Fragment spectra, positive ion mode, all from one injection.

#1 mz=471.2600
84.0446 339 = C4H6NO+; 86.0967 238 = C5H12N+; 101.0711 589 = C4H9N2O+; 115.0867 383 = C5H11N2O+; 129.1022 159 = C6H13N2O+; 133.0607 108 = C4H9N2O3+; 183.1494 391 = C10H19N2O+; 198.1240 278 = C9H16N3O2+; 211.1443 307 = C11H19N2O2+; 226.0847 174; 226.1189 997 = C10H16N3O3+; 227.0665 306; 243.1091 614 = C9H15N4O4+; 244.0928 375 = C9H14N3O5+; 244.1292 133 = C10H18N3O4+; 261.1192 249 = C9H17N4O5+; 321.1920 90; 339.2034 107 = C16H27N4O4+; 341.1458 281 = C14H21N4O6+; 358.1726 953 = C14H24N5O6+; 454.2291 91 = C20H32N5O7+; 471.2563 1000 = C20H35N6O7+ (precursor)
Assignment: Best ion formula, uncertain: C20H35N6O7+. This scan alone may not settle the call. Confidence 0.73. Retention time: 34 s.

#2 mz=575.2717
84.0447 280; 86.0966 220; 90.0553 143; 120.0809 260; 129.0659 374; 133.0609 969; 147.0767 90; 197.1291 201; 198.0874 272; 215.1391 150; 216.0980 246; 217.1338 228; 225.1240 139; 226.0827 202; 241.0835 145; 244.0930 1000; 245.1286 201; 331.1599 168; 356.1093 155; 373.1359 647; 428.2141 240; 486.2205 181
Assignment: Small ions: 129.0659 C5H9N2O2+, 120.0809 C8H10N+, 90.0553 C3H8NO2+, 86.0966 C5H12N+, 84.0447 C4H6NO+. Often a marker: 120.0809 (phenylalanine immonium), 86.0966 (leucine or isoleucine immonium), 84.0447 (glutamate or glutamine fragment); isomers are possible. No formula scored well. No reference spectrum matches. Retention time: 70 s.

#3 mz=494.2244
136.0760 17; 152.0322 18; 169.0588 32 = C5H10N2NaO3+; 230.0907 48 = C10H13N3NaO2+; 231.0747 16; 248.1009 448; 266.1110 138; 315.1415 14; 349.1485 38 = C14H22N4NaO5+; 359.1341 46; 377.1441 122; 378.1284 34; 395.1541 621; 476.2116 105 = C20H31N5NaO7+; 477.1951 38 = C20H30N4NaO8+; 494.2235 1000 = C20H33N5NaO8+ (precursor)
Assignment: C20H33N5NaO8+; most likely C20H33N5O8 as [M+Na]+. No structure assigned. Confidence 0.82. Retention time: 70 s.

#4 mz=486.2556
84.0810 30; 86.0966 412 = C5H12N+; 129.1025 40; 131.1180 166 = C6H15N2O+; 148.0606 29; 208.0964 55 = C11H14NO3+; 225.1234 66 = C11H17N2O3+; 242.1503 117 = C11H20N3O3+; 245.1134 1000 = C10H17N2O5+; 486.2507 39 = C21H36N5O8+ (precursor)
Assignment: Best ion formula, uncertain: C21H36N5O8+. Confidence 0.82. Retention time: 37 s.

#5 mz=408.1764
136.0758 311 = C8H10NO+; 147.0444 28; 147.0766 29; 148.0605 56 = C5H10NO4+; 227.1021 24; 233.1289 141 = C13H17N2O2+; 244.1300 45 = C10H18N3O4+; 245.1132 1000 = C10H17N2O5+; 261.1236 103 = C14H17N2O3+; 408.1771 192 = C19H26N3O7+ (precursor)
Assignment: Likely Tyr-Pro-Glu, NC(Cc1ccc(O)cc1)C(=O)N1CCCC1C(=O)NC(CCC(=O)O)C(=O)O or a close isomer (C19H25N3O7, [M+H]+). Class: Polypeptides. Confidence 0.77. Retention time: 40 s.
Ranked candidates for C19H25N3O7 [M+H]+: 77% Tyr-Pro-Glu, NC(Cc1ccc(O)cc1)C(=O)N1CCCC1C(=O)NC(CCC(=O)O)C(=O)O; 23% something else

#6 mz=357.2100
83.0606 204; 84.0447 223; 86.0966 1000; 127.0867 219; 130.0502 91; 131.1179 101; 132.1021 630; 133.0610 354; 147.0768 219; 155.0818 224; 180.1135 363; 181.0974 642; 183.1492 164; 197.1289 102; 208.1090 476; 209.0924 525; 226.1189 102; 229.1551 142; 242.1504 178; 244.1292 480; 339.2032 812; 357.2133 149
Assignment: Small ions: 130.0502 C5H8NO3+, 86.0966 C5H12N+, 84.0447 C4H6NO+, 83.0606 C4H7N2+. Often a marker: 86.0966 (leucine or isoleucine immonium), 84.0447 (glutamate or glutamine fragment); isomers are possible. No formula scored well. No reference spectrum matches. Retention time: 63 s.

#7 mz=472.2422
83.0606 313 = C4H7N2+; 84.0446 389 = C4H6NO+; 102.0551 703 = C4H8NO2+; 118.0863 195 = C5H12NO2+; 133.0610 92 = C4H9N2O3+; 180.1133 514 = C9H14N3O+; 181.0973 579 = C9H13N2O2+; 183.1130 685 = C9H15N2O2+; 191.0818 65 = C10H11N2O2+; 199.1075 72 = C9H15N2O3+; 208.1083 985 = C10H14N3O2+; 209.0923 478 = C10H13N2O3+; 211.1080 164 = C10H15N2O3+; 229.1186 911 = C10H17N2O4+; 247.1292 143 = C10H19N2O5+; 337.1508 53 = C15H21N4O5+; 338.1347 318 = C15H20N3O6+; 355.1614 255 = C15H23N4O6+; 409.2080 71 = C19H29N4O6+; 454.2302 1000 = C20H32N5O7+; 455.2149 54 = C20H31N4O8+; 472.2413 97 = C20H34N5O8+ (precursor)
Assignment: C20H34N5O8+; most likely C20H33N5O8 as [M+H]+. No structure assigned. Confidence 0.72. Retention time: 68 s.
Ranked candidates for C20H33N5O8 [M+H]+: 13% CC(C)C(NC(=O)C(CCC(=O)O)NC(=O)C1CCCN1C(=O)C(N)CCC(N)=O)C(=O)O (in silico); 3% CC(C)C(NC(=O)C(CCC(=O)O)NC(=O)C(CCC(N)=O)NC(=O)C1CCCN1)C(=O)O (in silico); 84% something else

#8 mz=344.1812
84.0445 68 = C4H6NO+; 84.0811 26; 86.0965 38; 102.0550 135 = C4H8NO2+; 116.0707 1000 = C5H10NO2+; 118.0863 127 = C5H12NO2+; 129.1022 81 = C6H13N2O+; 130.1058 39; 181.0973 143 = C9H13N2O2+; 183.1131 62 = C9H15N2O2+; 183.1490 38; 199.1085 25; 201.1235 472 = C9H17N2O3+; 209.0922 143 = C10H13N2O3+; 215.1390 29; 227.1031 128 = C10H15N2O4+; 229.1185 340 = C10H17N2O4+; 230.1145 20; 244.1299 20; 245.1344 31; 344.1840 21 = C15H26N3O6+ (precursor)
Assignment: Likely Glu-Val-Pro, CC(C)C(NC(=O)C(N)CCC(=O)O)C(=O)N1CCCC1C(=O)O or a close isomer (C15H25N3O6, [M+H]+). Class: Carboxylic acids and derivatives. Confidence 0.72. Retention time: 34 s.
Ranked candidates for C15H25N3O6 [M+H]+: 72% Glu-Val-Pro, CC(C)C(NC(=O)C(N)CCC(=O)O)C(=O)N1CCCC1C(=O)O; 28% something else

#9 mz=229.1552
84.0446 7; 84.0810 7; 85.0398 12 = C3H5N2O+; 86.0966 116 = C5H12N+; 113.0345 9 = C4H5N2O2+; 113.1072 7; 114.1107 9; 116.0707 117 = C5H10NO2+; 121.0646 6; 132.1020 24 = C6H14NO2+; 141.1023 36 = C7H13N2O+; 142.1062 66; 169.0975 11 = C8H13N2O2+; 170.1013 44; 183.1131 9 = C9H15N2O2+; 183.1493 122 = C10H19N2O+; 211.1082 6; 211.1437 5; 212.1114 188; 229.1547 1000 = C11H21N2O3+ (precursor)
Assignment: C11H21N2O3+; most likely C11H20N2O3 as [M+H]+. No structure assigned. Class: Carboxylic acids and derivatives. Confidence 0.97. Retention time: 39 s.

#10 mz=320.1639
86.0967 349 = C5H12N+; 104.0529 384 = C4H10NS+; 143.1182 64 = C7H15N2O+; 150.0591 22; 171.1128 26; 172.1159 509 = C9H18NS+; 173.1293 22; 189.1234 147 = C8H17N2O3+; 217.1375 1000 = C10H21N2OS+; 245.1324 170 = C11H21N2O2S+; 320.1629 22 = C13H26N3O4S+ (precursor)
Assignment: [M+H]+ of C13H25N3O4S; a weak lead is Met-Leu-Gly, CSCCC(N)C(=O)NC(CC(C)C)C(=O)NCC(=O)O or something close to it. Class: Carboxylic acids and derivatives. Confidence 0.51. Retention time: 69 s.
Ranked candidates for C13H25N3O4S [M+H]+: 19% Met-Leu-Gly, CSCCC(N)C(=O)NC(CC(C)C)C(=O)NCC(=O)O; 11% Met-Ile-Gly, CCC(C)C(NC(=O)C(N)CCSC)C(=O)NCC(=O)O; 70% something else

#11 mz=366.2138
83.0606 20; 86.0966 96 = C5H12N+; 110.0714 668 = C5H8N3+; 116.0707 38; 136.0758 43 = C8H10NO+; 138.0663 34; 156.0770 62 = C6H10N3O2+; 166.0613 678 = C7H8N3O2+; 178.1340 122 = C10H16N3+; 190.1340 38; 203.1026 102 = C8H15N2O4+; 207.1608 36; 223.1557 183 = C11H19N4O+; 229.1550 35; 234.1239 451 = C12H16N3O2+; 235.1192 173 = C11H15N4O2+; 251.1504 1000 = C12H19N4O2+; 253.1297 75 = C11H17N4O3+; 269.1608 31; 366.2142 97 = C17H28N5O4+ (precursor)
Assignment: [M+H]+ of C17H27N5O4; a weak lead is CC(C)CC(N)C(=O)NC(Cc1cnc[nH]1)C(=O)N1CCCC1C(=O)O or something close to it. Confidence 0.53. Retention time: 31 s.
Ranked candidates for C17H27N5O4 [M+H]+: 39% CC(C)CC(N)C(=O)NC(Cc1cnc[nH]1)C(=O)N1CCCC1C(=O)O; 17% CCC(C)C(N)C(=O)NC(Cc1cnc[nH]1)C(=O)N1CCCC1C(=O)O; 44% something else

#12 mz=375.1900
84.0446 434 = C4H6NO+; 86.0967 688 = C5H12N+; 87.0556 407 = C3H7N2O+; 102.0552 750 = C4H8NO2+; 120.0655 548 = C4H10NO3+; 129.0658 207 = C5H9N2O2+; 132.1026 198 = C6H14NO2+; 157.0613 247 = C6H9N2O3+; 171.0769 197 = C7H11N2O3+; 181.0612 297 = C8H9N2O3+; 183.1130 221 = C9H15N2O2+; 185.0558 198 = C7H9N2O4+; 197.1287 328 = C10H17N2O2+; 199.0716 390 = C8H11N2O4+; 216.0988 1000 = C8H14N3O4+; 226.0828 528 = C9H12N3O4+; 243.1349 107 = C11H19N2O4+; 244.0928 728 = C9H14N3O5+; 277.1188 331 = C14H17N2O4+; 294.1434 95 = C14H20N3O4+; 312.1565 97 = C14H22N3O5+; 341.1360 193
Assignment: [M+H]+ of C15H26N4O7; a weak lead is Asn-Glu-Ile, CCC(C)C(NC(=O)C(CCC(=O)O)NC(=O)C(N)CC(N)=O)C(=O)O or something close to it. Confidence 0.51. Retention time: 49 s.
Ranked candidates for C15H26N4O7 [M+H]+: 33% Asn-Glu-Ile, CCC(C)C(NC(=O)C(CCC(=O)O)NC(=O)C(N)CC(N)=O)C(=O)O; 3% Asn-Glu-Leu, CC(C)CC(NC(=O)C(CCC(=O)O)NC(=O)C(N)CC(N)=O)C(=O)O; 64% something else

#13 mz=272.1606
127.0866 1000 = C6H11N2O+; 128.0707 27; 155.0816 587 = C7H11N2O2+; 173.0924 33; 215.1393 254 = C10H19N2O3+; 226.1553 26; 255.1338 47 = C12H19N2O4+; 272.1603 136 = C12H22N3O4+ (precursor)
Assignment: Likely Gly-Pro-Val, CC(C)C(NC(=O)C1CCCN1C(=O)CN)C(=O)O or a close isomer (C12H21N3O4, [M+H]+). Class: Polypeptides. Confidence 0.74. Retention time: 32 s.
Ranked candidates for C12H21N3O4 [M+H]+: 74% Gly-Pro-Val, CC(C)C(NC(=O)C1CCCN1C(=O)CN)C(=O)O; 26% something else

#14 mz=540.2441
84.0449 40; 86.0967 1000 = C5H12N+; 130.0499 60 = C5H8NO3+; 170.0452 289 = C7H8NO4+; 171.0764 49 = C7H11N2O3+; 197.1292 40; 198.0874 48 = C8H12N3O3+; 199.0717 626 = C8H11N2O4+; 199.1806 257 = C11H23N2O+; 211.1082 38; 216.0984 708; 226.0826 33; 227.0670 159; 227.1768 107 = C12H23N2O2+; 244.0932 437; 312.1569 45; 314.0749 146 = C8H17N3O8P+; 329.1817 429; 342.1651 44 = C15H24N3O6+; 394.1738 54; 442.2659 459 = C20H36N5O6+; 540.2369 156
Assignment: C20H39N5O10P+; most likely C20H38N5O10P as [M+H]+. No structure assigned. Confidence 0.84. Retention time: 56 s.

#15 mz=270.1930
84.0447 34 = C4H6NO+; 98.0602 47 = C5H8NO+; 118.0865 34 = C5H12NO2+; 166.1232 17; 182.1655 38 = C10H20N3+; 183.1135 85 = C9H15N2O2+; 183.1494 209 = C10H19N2O+; 210.1605 21; 211.1445 816 = C11H19N2O2+; 225.1723 17; 229.1189 58; 253.1661 153 = C12H21N4O2+; 270.1927 1000 = C12H24N5O2+ (precursor)
Assignment: [M+H]+ of C12H23N5O2; a weak lead is cyclo(L-Leu-Arg), CC(C)CC1NC(=O)C(CCCNC(=N)N)NC1=O or something close to it. Class: Carboxylic acids and derivatives. Confidence 0.50. Retention time: 52 s.
Ranked candidates for C12H23N5O2 [M+H]+: 42% cyclo(L-Leu-Arg), CC(C)CC1NC(=O)C(CCCNC(=N)N)NC1=O; 8% CCC(C)C1NC(=O)C(CCCNC(=N)N)NC1=O (in silico); 50% something else

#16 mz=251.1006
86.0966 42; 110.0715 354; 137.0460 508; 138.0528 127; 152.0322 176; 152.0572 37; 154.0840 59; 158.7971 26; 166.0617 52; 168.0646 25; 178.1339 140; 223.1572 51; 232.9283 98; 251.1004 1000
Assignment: Best ion formula, uncertain: C10H16N2NaO4+. Retention time: 53 s.

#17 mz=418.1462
84.0446 538 = C4H6NO+; 86.0966 21; 102.0551 1000 = C4H8NO2+; 114.0551 79 = C5H8NO2+; 130.0501 455 = C5H8NO3+; 148.0606 575 = C5H10NO4+; 241.0823 125 = C10H13N2O5+; 243.0976 43 = C10H15N2O5+; 259.0933 79 = C10H15N2O6+; 271.0916 60 = C11H15N2O6+
Assignment: C16H24N3O10+; most likely C16H23N3O10 as [M+H]+. No structure assigned. Confidence 0.80. Retention time: 42 s.

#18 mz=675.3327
84.0450 40 = C4H6NO+; 85.8922 36; 86.0965 33 = C5H12N+; 112.0870 180 = C5H10N3+; 140.0817 74 = C6H10N3O+; 162.0517 37; 199.1076 84 = C9H15N2O3+; 227.1037 41; 238.8508 34; 241.1304 353 = C10H17N4O3+; 269.1242 130; 316.3454 34 = C17H42N5+; 332.1457 46; 344.1820 45; 463.4428 46; 658.3008 152 = C27H44N7O12+; 675.3310 1000 = C27H47N8O12+ (precursor)
Assignment: Best ion formula, uncertain: C27H47N8O12+. Confidence 0.58. Retention time: 41 s.

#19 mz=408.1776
87.0554 28; 98.0604 28; 110.0714 30; 132.0769 40 = C4H10N3O2+; 136.0759 312 = C8H10NO+; 148.0602 45 = C5H10NO4+; 226.0825 28; 233.1290 161 = C13H17N2O2+; 243.1095 34; 245.1136 1000 = C10H17N2O5+; 261.1238 114 = C14H17N2O3+; 408.1774 217 = C19H26N3O7+ (precursor)
Assignment: Likely Tyr-Pro-Glu, NC(Cc1ccc(O)cc1)C(=O)N1CCCC1C(=O)NC(CCC(=O)O)C(=O)O or a close isomer (C19H25N3O7, [M+H]+). Class: Polypeptides. Confidence 0.77. Retention time: 63 s.
Ranked candidates for C19H25N3O7 [M+H]+: 77% Tyr-Pro-Glu, NC(Cc1ccc(O)cc1)C(=O)N1CCCC1C(=O)NC(CCC(=O)O)C(=O)O; 23% something else

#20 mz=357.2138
84.0445 32; 86.0966 106 = C5H12N+; 101.0710 27; 129.1023 22; 130.0499 160 = C5H8NO3+; 147.0765 482 = C5H11N2O3+; 183.1493 202 = C10H19N2O+; 211.1443 152 = C11H19N2O2+; 227.1029 77 = C10H15N2O4+; 244.1293 1000 = C10H18N3O4+; 357.2137 248 = C16H29N4O5+ (precursor)
Assignment: [M+H]+ of C16H28N4O5; a weak lead is Ile-Pro-Gln, CCC(C)C(N)C(=O)N1CCCC1C(=O)NC(CCC(N)=O)C(=O)O or something close to it. Confidence 0.53. Retention time: 32 s.
Ranked candidates for C16H28N4O5 [M+H]+: 38% Ile-Pro-Gln, CCC(C)C(N)C(=O)N1CCCC1C(=O)NC(CCC(N)=O)C(=O)O; 20% Leu-Pro-Gln, CC(C)CC(N)C(=O)N1CCCC1C(=O)NC(CCC(N)=O)C(=O)O; 42% something else

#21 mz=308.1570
84.0808 16; 110.0713 15; 112.0368 13; 138.0526 289 = C5H9NNaO2+; 167.1175 14; 195.1132 142 = C10H15N2O2+; 211.1056 557 = C8H16N2NaO3+; 308.1572 1000 = C13H23N3NaO4+ (precursor)
Assignment: C13H23N3NaO4+; most likely C13H23N3O4 as [M+Na]+. No structure assigned. Confidence 0.80. Retention time: 41 s.
Ranked candidates for C13H23N3O4 [M+Na]+: 49% Ala-Val-Pro, CC(N)C(=O)NC(C(=O)N1CCCC1C(=O)O)C(C)C; 51% something else

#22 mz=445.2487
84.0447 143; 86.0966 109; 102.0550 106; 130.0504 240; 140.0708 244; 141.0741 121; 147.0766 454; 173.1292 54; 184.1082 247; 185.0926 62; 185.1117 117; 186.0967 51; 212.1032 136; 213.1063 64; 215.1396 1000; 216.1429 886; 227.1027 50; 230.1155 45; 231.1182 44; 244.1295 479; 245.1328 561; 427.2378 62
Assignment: Small ions: 147.0766 C5H11N2O3+, 130.0504 C5H8NO3+, 102.0550 C4H8NO2+, 86.0966 C5H12N+, 84.0447 C4H6NO+. Candidate ion formulas, none certain: C20H37N4O5S+ (score 0.32, explains 97%). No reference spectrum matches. Retention time: 48 s.

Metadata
The study covers: Pseudomonas, Bacillus
MS platform: Q Exactive
Study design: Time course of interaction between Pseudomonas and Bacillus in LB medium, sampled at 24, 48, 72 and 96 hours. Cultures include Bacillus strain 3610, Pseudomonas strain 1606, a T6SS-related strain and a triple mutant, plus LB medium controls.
Time: 48 hours
Project: Pseud Bac timecourse
